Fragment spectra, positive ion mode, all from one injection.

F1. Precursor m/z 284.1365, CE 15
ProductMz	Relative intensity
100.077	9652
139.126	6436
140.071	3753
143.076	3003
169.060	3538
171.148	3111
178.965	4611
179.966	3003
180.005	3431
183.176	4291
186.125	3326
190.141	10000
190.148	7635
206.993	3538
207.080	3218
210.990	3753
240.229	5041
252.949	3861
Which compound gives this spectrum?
Low-mass fragments fit 140.071 C7H10NO2+. The spectrum may be mixed. Elutes at 500 s.

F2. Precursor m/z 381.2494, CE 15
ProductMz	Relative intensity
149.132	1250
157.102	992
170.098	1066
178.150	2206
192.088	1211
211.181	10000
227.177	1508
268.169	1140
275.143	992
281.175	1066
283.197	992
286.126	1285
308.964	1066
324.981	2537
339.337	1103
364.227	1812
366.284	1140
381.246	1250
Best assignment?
Ranked ion formulas (unconfirmed): C19H33N4O4+ (30% of fragment height). If right, neutral C19H32N4O4, [M+H]+. Under C19H33N4O4+: fragments: 281.175 C16H25O4+, 268.169 C18H22NO+, 227.177 C12H23N2O2+, 211.181 C12H23N2O+, 157.102 C12H13+, 149.132 C11H17+. Elutes at 512 s.

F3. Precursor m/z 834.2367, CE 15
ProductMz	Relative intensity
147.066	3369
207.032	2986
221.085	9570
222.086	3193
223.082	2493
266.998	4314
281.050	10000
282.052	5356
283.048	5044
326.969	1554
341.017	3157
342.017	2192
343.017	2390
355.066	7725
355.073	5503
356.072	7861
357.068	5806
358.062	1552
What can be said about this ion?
Low-mass fragments fit 147.066 C7H7N4+. Elutes at 514 s.

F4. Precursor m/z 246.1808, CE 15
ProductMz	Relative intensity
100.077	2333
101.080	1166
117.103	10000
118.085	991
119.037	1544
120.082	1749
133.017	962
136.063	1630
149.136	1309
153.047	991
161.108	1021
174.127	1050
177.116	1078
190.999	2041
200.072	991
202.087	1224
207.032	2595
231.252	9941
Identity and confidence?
Unassigned. Elutes at 523 s.

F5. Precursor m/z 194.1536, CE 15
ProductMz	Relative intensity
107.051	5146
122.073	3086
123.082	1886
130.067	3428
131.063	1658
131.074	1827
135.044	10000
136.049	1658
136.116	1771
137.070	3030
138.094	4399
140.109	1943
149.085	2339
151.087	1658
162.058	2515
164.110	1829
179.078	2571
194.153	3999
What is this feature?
Best ion formula, uncertain: C12H20NO+. Some main peaks are unassigned, so the spectrum may be mixed. The spectrum may be mixed. Elutes at 524 s.

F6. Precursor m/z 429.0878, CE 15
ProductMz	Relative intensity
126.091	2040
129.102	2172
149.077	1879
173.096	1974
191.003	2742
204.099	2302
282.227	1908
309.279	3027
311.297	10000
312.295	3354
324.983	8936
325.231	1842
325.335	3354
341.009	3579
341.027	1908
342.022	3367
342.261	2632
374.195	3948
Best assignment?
Low-mass fragments fit 129.102 C6H13N2O+, 126.091 C7H12NO+. The spectrum may be mixed. Elutes at 524 s.

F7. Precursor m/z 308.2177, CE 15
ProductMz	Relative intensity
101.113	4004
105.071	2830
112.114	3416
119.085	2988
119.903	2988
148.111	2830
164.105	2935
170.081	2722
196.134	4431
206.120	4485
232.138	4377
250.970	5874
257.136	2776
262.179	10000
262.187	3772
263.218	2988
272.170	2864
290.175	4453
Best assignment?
No annotation. The spectrum may be mixed. Elutes at 532 s.

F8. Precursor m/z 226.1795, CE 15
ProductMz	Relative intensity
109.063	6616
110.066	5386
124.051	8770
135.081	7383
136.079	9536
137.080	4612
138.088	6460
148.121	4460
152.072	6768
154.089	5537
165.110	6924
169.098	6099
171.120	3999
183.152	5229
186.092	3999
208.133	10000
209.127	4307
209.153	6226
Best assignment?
Composition C13H24NO2+; not identified further. A better scan would help confirm this. Some main peaks are unassigned, so the spectrum may be mixed. The spectrum may be mixed. Elutes at 533 s.

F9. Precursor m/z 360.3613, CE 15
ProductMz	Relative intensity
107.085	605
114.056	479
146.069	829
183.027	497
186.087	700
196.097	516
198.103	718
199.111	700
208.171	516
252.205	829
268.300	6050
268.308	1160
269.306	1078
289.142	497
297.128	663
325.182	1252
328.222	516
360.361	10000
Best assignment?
Composition C25H46N+; not identified further. A better scan would help confirm this. Elutes at 535 s.

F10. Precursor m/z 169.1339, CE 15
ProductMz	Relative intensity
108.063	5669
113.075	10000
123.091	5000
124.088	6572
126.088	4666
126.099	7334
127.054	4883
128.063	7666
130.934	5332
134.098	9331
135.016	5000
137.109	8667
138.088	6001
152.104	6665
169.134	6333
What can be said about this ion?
Best ion formula, uncertain: C9H17N2O+. A better scan would help confirm this. Some main peaks are unassigned, so the spectrum may be mixed. Elutes at 544 s.

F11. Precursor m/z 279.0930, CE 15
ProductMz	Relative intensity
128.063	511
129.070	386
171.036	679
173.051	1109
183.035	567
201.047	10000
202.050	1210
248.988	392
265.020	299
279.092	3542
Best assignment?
[M+H]+ of C18H15OP, probably Triphenylphosphine oxide, O=P(c1ccccc1)(c1ccccc1)c1ccccc1. Class: Benzene and substituted derivatives. Confidence 0.71. Elutes at 548 s.
Peak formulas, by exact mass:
- m/z 201.047 C12H10OP+ (C6H6 lost)
- m/z 279.092 precursor
Candidates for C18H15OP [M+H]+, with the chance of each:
- 71% Triphenylphosphine oxide, O=P(c1ccccc1)(c1ccccc1)c1ccccc1
- 29% not listed

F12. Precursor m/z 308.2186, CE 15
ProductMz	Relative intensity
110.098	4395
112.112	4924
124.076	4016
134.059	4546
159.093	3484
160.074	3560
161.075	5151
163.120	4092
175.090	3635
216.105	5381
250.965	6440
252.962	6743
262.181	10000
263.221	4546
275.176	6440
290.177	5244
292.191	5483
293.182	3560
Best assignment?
Low-mass fragments fit 112.112 C7H14N+. The spectrum may be mixed. Elutes at 558 s.

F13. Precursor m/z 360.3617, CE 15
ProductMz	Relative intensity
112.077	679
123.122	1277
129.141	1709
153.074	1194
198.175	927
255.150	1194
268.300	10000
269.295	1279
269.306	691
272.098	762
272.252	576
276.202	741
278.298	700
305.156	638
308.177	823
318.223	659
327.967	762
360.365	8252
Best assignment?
[M]+ of C25H46N; a weak lead is Cetalkonium, CCCCCCCCCCCCCCCC[N+](C)(C)Cc1ccccc1 or something close to it. Confidence 0.57. Elutes at 570 s.
Peak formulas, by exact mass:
- m/z 268.300 C18H38N+ (C7H8 lost)
- m/z 360.365 precursor
Candidates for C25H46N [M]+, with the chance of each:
- 57% Cetalkonium, CCCCCCCCCCCCCCCC[N+](C)(C)Cc1ccccc1
- 43% not listed

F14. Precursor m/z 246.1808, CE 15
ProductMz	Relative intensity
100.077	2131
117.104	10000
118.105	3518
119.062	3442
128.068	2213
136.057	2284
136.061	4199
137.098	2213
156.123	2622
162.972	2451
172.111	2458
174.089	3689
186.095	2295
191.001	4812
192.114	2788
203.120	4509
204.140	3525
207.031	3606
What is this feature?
Best ion formula, uncertain: C11H24N3O3+. This ion alone may not settle the call. Some main peaks are unassigned, so the spectrum may be mixed. Elutes at 572 s.

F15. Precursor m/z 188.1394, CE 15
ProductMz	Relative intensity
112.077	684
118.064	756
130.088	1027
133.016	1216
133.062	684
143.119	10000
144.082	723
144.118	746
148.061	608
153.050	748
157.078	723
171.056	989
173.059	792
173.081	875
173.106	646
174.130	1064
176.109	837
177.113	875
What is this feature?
Precursor loses CH3NO to 143.119. Elutes at 577 s.

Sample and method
Mass spectrometer: Waters SYNAPT G2-S
